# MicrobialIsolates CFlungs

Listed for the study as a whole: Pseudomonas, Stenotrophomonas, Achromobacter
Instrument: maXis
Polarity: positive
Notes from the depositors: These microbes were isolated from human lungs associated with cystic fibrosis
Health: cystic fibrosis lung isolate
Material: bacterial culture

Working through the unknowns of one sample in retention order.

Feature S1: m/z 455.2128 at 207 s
189.0856 = 26 C7H13N2O4+; 215.1384 = 100 C10H19N2O3+; 216.1446 = 12; 241.0798 = 5 C10H13N2O5+; 286.1311 = 6; 409.2049 = 6 C19H29N4O6+ (loss of CH2O2); 455.2101 = 11 C20H31N4O8+ precursor
Call: Ion formula probably C20H31N4O8+. This scan alone may not settle the call.

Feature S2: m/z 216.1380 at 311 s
120.0433 = 3; 130.0652 = 5 C9H8N+ (loss of C5H10O); 158.0594 = 2; 159.0681 = 79 C10H9NO+•; 160.0712 = 10; 172.0752 = 9 C11H10NO+ (loss of C3H8); 173.0790 = 5; 216.1378 = 100 C14H18NO+ precursor
Call: Tentatively Pseudane V, CCCCCc1cc(=O)c2ccccc2[nH]1 (C14H17NO, [M+H]+). Class: Quinolines and derivatives.
Chance of each structure for C14H17NO [M+H]+: Pseudane V, CCCCCc1cc(=O)c2ccccc2[nH]1 55%; 2-isopentylquinoline-4-one, CC(C)CCc1cc(=O)c2ccccc2[nH]1 10%; not listed 35%

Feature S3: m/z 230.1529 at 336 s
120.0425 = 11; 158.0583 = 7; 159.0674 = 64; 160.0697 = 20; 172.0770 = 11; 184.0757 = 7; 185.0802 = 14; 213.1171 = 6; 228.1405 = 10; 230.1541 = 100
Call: Ion formula probably C15H20NO+. The call may need more than this one scan.
